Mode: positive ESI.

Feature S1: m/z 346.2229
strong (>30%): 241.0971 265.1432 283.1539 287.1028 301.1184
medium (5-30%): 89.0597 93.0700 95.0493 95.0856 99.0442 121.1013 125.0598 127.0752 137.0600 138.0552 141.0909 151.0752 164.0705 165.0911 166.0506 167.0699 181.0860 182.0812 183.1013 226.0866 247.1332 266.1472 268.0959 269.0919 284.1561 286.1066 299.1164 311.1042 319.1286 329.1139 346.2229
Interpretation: Best ion formula, uncertain: C17H32NO6+. A better scan would help confirm this. Elutes at 1.8 min.

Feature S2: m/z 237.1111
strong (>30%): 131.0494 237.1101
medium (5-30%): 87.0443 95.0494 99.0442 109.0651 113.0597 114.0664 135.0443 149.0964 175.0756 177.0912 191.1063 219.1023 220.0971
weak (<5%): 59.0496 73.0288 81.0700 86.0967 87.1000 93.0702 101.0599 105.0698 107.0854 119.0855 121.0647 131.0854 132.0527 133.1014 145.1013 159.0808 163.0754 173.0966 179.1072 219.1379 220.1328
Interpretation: Neutral losses: CH2O2 to 191.1063, C2H4O2 to 177.0912. By mass alone: 133.1014 C10H13+, 87.0443 C4H7O2+, 86.0967 C5H12N+. Elutes at 1.8 min.

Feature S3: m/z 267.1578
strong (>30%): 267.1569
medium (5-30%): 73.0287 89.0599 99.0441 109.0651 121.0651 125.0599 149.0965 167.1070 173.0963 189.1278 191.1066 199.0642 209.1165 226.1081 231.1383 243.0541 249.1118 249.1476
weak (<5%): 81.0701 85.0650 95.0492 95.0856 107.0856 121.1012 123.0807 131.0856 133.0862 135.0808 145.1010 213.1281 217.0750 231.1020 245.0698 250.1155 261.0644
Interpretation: Neutral losses: H2O to 249.1476, C6H10O4 to 121.1012. By mass alone: 107.0856 C8H11+, 89.0599 C4H9O2+, 73.0287 C3H5O2+. Elutes at 1.9 min.

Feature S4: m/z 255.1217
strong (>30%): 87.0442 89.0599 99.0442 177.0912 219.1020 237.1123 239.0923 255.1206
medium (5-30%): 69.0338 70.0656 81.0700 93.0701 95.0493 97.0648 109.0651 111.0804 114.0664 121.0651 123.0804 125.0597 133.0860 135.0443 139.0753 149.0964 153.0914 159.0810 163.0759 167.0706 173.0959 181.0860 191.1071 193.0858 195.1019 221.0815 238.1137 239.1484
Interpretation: Neutral losses: H2O to 237.1123, 2 H2O to 219.1020, CH2O2 + H2O to 191.1071, C6H10O4 to 109.0651. By mass alone: 89.0599 C4H9O2+, 87.0442 C4H7O2+, 70.0656 C4H8N+. Elutes at 1.9 min.

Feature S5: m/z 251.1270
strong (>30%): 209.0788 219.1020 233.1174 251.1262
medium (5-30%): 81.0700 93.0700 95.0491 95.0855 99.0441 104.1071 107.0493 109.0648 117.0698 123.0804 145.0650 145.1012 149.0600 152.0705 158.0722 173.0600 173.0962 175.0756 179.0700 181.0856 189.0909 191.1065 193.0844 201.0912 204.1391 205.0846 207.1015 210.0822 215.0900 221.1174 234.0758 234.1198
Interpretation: Neutral losses: H2O to 233.1174, CH2O to 221.1174, CH4O to 219.1020, C3H6 to 209.0788. Main product ions: 233.1174 C14H17O3+, 219.1020 C13H15O3+, 173.0962 C12H13O+, 145.0650 C10H9O+. C14H19O4+; most likely C14H18O4 as [M+H]+. No structure assigned. Elutes at 1.9 min.

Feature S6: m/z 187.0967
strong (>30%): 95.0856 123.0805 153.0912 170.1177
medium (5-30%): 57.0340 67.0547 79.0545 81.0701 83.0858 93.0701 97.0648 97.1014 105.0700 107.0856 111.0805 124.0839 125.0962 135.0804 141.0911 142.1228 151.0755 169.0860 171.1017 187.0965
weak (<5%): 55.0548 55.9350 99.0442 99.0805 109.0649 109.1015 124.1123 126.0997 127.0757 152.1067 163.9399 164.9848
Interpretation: Neutral losses: 2 H2O to 151.0755, CH2O2 to 141.0911, CH2O2 + H2O to 123.0805. Peaks explained: 151.0755 C9H11O2+, 125.0962 C8H13O+, 123.0805 C8H11O+, 107.0856 C8H11+, 95.0856 C7H11+, 81.0701 C6H9+. C9H15O4+; most likely C9H14O4 as [M+H]+. No structure assigned. Elutes at 1.9 min.

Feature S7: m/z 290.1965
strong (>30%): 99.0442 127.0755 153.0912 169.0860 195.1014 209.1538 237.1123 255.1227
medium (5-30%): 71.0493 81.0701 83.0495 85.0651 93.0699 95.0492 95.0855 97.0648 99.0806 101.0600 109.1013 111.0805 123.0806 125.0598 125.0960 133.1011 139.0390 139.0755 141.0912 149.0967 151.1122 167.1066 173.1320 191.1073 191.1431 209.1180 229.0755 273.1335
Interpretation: Fragments: 209.1538 C13H21O2+, 127.0755 C7H11O2+. C14H28NO5+; most likely C14H24O5 as [M+NH4]+. No structure assigned. Elutes at 1.9 min.

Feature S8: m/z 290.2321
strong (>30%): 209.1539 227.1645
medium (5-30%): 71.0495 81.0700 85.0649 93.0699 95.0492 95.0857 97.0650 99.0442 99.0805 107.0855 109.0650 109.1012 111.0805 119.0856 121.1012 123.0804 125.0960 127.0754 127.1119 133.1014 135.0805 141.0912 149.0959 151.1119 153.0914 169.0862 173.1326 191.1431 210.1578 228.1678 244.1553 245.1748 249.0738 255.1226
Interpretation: Fragments: 227.1645 C13H23O3+, 209.1539 C13H21O2+, 191.1431 C13H19O+, 127.1119 C8H15O+, 123.0804 C8H11O+, 99.0442 C5H7O2+. C15H32NO4+; most likely C15H28O4 as [M+NH4]+. No structure assigned. Elutes at 2.1 min.

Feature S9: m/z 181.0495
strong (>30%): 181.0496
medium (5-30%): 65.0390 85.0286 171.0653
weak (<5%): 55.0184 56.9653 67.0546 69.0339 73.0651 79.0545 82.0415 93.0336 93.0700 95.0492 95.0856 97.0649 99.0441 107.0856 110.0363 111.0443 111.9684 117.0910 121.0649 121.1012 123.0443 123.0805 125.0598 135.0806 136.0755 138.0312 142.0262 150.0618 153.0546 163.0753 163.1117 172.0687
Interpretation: Neutral losses: CO to 153.0546, C3H2O3 to 95.0492. Ion formula C9H9O4+; adduct and structure open. May be an in-source fragment. Elutes at 2.1 min.

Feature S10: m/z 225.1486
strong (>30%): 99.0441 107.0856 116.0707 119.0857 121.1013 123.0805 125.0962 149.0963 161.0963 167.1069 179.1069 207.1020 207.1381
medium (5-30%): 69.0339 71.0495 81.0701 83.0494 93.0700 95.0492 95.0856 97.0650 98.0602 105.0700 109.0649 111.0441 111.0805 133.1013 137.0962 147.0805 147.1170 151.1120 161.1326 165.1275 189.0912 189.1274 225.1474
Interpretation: Neutral losses: H2O to 207.1381, 2 H2O to 189.1274, C2H6O to 179.1069, C2H4O2 to 165.1275. Fragment formulas: 207.1381 C13H19O2+, 149.0963 C10H13O+, 99.0441 C5H7O2+. C13H21O3+; most likely C13H20O3 as [M+H]+. No structure assigned. Elutes at 2.1 min.

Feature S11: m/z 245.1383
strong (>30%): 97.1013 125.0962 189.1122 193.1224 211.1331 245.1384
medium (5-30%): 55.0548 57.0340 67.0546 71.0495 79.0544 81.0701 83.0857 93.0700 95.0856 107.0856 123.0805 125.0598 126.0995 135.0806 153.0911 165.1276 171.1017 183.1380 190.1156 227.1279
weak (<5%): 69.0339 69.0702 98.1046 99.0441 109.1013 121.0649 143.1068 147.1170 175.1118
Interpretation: Neutral losses: H2O to 227.1279, C6H10O5 to 83.0857. Main product ions: 189.1122 C9H17O4+, 125.0962 C8H13O+, 97.1013 C7H13+. Ion formula C12H21O5+; adduct and structure open. Elutes at 2.2 min.

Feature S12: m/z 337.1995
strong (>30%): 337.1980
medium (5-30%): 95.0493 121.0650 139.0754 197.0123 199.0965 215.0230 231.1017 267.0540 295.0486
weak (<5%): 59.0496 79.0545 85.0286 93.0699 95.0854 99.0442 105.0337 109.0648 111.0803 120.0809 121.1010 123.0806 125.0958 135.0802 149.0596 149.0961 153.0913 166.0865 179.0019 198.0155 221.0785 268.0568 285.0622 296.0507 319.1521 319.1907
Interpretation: Neutral losses: H2O to 319.1907. By mass alone: 120.0809 C8H10N+, 93.0699 C7H9+, 79.0545 C6H7+. Elutes at 2.4 min.

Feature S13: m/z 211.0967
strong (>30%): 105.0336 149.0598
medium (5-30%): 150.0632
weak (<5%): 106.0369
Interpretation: [M+H]+ of C11H14O4; a weak lead is 2-(2-Hydroxyethoxy)ethyl benzoate, O=C(OCCOCCO)c1ccccc1 or something close to it. Class: Benzene and substituted derivatives. Elutes at 2.5 min.
Chance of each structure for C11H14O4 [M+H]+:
  2-(2-Hydroxyethoxy)ethyl benzoate, O=C(OCCOCCO)c1ccccc1 44%
  not listed 56%

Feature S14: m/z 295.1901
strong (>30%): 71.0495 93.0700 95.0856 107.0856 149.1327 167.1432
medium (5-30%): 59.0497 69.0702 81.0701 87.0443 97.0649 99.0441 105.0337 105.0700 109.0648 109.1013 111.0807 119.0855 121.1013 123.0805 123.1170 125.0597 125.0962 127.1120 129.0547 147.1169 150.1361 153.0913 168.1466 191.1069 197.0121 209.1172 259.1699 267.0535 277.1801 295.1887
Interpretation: Neutral losses: C6H10O4 to 149.1327. Fragments: 167.1432 C11H19O+, 149.1327 C11H17+. C17H27O4+; most likely C17H26O4 as [M+H]+. No structure assigned. Elutes at 2.5 min.

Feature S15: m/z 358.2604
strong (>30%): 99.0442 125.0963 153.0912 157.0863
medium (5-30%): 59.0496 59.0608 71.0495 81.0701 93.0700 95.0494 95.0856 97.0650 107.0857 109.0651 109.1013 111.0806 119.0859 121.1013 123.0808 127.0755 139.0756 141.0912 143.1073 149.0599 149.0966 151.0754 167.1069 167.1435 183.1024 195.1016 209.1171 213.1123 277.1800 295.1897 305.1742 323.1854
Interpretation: C19H36NO5+; most likely C19H32O5 as [M+NH4]+. No structure assigned. A better scan would help confirm this. Elutes at 2.5 min.

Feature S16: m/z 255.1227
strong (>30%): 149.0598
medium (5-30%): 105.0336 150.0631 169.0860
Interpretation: Likely 2-[2-(2-hydroxyethoxy)ethoxy]ethyl benzoate, O=C(OCCOCCOCCO)c1ccccc1 (C13H18O5, [M+H]+). Class: Benzene and substituted derivatives. Elutes at 2.6 min.
Chance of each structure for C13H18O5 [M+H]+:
  2-[2-(2-hydroxyethoxy)ethoxy]ethyl benzoate, O=C(OCCOCCOCCO)c1ccccc1 79%
  not listed 21%

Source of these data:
Source: Homo sapiens
MS platform: Q Exactive
Extract: ethanol-water (9:1)
Material: feces
Method: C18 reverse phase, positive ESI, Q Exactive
Time: day 3
